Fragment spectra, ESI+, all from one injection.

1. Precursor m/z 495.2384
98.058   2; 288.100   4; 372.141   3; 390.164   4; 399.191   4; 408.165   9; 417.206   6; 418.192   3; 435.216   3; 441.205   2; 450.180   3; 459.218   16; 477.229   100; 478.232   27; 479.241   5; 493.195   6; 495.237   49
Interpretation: Losses from the precursor: H2O to 477.229, 2 H2O to 459.218. Tentative formulas, best first: C24H35N2O9+ (87% of fragment height). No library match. Observed at 11.2 min.

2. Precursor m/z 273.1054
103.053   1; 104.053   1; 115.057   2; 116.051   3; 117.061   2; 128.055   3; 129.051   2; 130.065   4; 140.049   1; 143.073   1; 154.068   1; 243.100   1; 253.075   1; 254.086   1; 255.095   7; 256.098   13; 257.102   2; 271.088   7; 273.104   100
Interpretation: Losses from the precursor: H2O to 255.095. Tentative formulas, best first: C15H14FN2O2+ (75% of fragment height). Top candidate: [M+H]+ of C15H13FN2O2. Assuming C15H14FN2O2+: assigned ions: 255.095 C15H12FN2O+, 154.068 C8H9FNO+, 140.049 C10H6N+, 115.057 C6H8FO+, 104.053 C4H7FNO+, 103.053 C8H7+. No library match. Observed at 11.1 min.

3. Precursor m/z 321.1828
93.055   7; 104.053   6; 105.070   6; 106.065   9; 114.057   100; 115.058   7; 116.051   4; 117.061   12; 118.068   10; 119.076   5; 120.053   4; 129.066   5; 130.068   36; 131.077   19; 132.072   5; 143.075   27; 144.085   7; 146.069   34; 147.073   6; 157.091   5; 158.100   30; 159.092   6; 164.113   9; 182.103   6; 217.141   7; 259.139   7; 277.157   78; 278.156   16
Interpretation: Fragments with one fitting formula: 114.057 C5H8NO2+. Tentative formulas, best first: C14H29N2O4S+ (93% of fragment height). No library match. Observed at 11.1 min.

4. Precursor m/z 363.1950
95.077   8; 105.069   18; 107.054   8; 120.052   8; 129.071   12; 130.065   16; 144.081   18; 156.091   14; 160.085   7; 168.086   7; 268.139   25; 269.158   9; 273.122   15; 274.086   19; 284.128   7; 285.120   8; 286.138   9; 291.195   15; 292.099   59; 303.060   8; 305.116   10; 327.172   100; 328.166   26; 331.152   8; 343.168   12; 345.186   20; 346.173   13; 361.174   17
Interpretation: Losses from the precursor: H2O to 345.186, 2 H2O to 327.172. No formula scored well. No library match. Observed at 10.9 min.

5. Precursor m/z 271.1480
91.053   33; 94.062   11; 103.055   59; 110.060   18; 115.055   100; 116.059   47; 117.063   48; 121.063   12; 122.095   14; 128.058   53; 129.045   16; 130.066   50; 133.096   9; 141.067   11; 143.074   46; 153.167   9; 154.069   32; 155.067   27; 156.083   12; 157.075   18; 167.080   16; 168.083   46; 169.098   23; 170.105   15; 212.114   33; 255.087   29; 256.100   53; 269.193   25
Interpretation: Tentative formulas, best first: C13H23N2O2S+ (76% of fragment height); C16H19N2O2+ (66% of fragment height). Top candidate: [M+H]+ of C13H22N2O2S. Assuming C13H23N2O2S+: assigned ions: 169.098 C8H13N2O2+, 168.083 C9H14NS+, 167.080 C8H11N2O2+, 157.075 C10H9N2+, 156.083 C8H14NS+, 154.069 C8H12NS+, 141.067 C6H9N2O2+, 133.096 C5H13N2O2+, 130.066 C9H8N+, 129.045 C8H5N2+, 121.063 C8H9O+, 115.055 C9H7+, 110.060 C6H8NO+, 103.055 C8H7+, 91.053 C7H7+. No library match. Observed at 11.0 min.

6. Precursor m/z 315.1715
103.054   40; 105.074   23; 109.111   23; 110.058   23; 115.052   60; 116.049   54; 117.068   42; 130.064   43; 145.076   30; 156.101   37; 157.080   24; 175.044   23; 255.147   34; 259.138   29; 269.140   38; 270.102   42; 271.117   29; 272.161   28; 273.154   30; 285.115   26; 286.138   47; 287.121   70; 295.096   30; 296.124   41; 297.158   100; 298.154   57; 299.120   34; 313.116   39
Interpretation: Losses from the precursor: H2O to 297.158, C2H4O2 to 255.147. No formula scored well. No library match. Observed at 11.1 min.

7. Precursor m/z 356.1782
115.053   7 <C9H7+>; 132.044   3; 256.101   13; 265.075   6; 266.106   5; 267.081   5 <C20H11O+ (loss of C3H11N3)>; 268.098   14; 269.106   7 <C19H13N2+ (loss of C4H9NO)>; 269.201   3; 270.119   5; 278.124   5; 280.102   3; 281.108   29 <C20H13N2+ (loss of C3H9NO)>; 282.115   20; 283.124   100 <C20H15N2+ (loss of C3H7NO)>; 284.125   23; 285.134   7; 295.142   4; 296.147   8 <C22H18N+ (loss of CH4N2O)>; 311.118   5 <C21H15N2O+ (loss of C2H7N)>; 313.135   12 <C21H17N2O+ (loss of C2H5N)>; 314.147   5; 316.092   4; 318.126   7; 321.088   5; 322.093   5; 354.062   24; 356.180   65 <precursor>
Interpretation: Tentative composition C23H22N3O+. (p = 0.57). Observed at 11.2 min.

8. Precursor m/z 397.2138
106.078   2; 110.067   5; 113.054   5; 116.056   3; 129.068   3; 130.065   3; 132.078   3; 144.082   5 <C10H10N+>; 273.095   3; 283.128   3; 309.164   3; 310.006   3; 310.144   100 <C19H20NO3+ (loss of C4H9NO)>; 311.150   15; 312.130   4; 318.121   5; 319.114   9; 321.129   3; 324.141   3; 336.131   3; 338.143   4 <C20H20NO4+ (loss of C3H9N)>; 345.113   4; 354.162   3; 360.144   12; 361.141   3; 378.142   10; 379.168   4; 395.188   8
Interpretation: Ion C23H29N2O4+, likely [M+H]+ of C23H28N2O4; structure open. (p = 0.80). Observed at 11.1 min.

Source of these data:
Organism: Micromonospora craterilacus
MS platform: micrOTOF-Q II
Study design: Marine bacterial isolates were grown in A1 liquid medium and extracted with ethyl acetate for molecular networking. The runs cover different isolates plus a medium control.
Preparation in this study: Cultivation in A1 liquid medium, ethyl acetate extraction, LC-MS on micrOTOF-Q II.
Sample metadata: material: culture extract; extract: ethyl acetate; medium: A1 liquid medium
Study: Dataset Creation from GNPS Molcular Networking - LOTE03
Keywords: Marine, Bacteria
Accession: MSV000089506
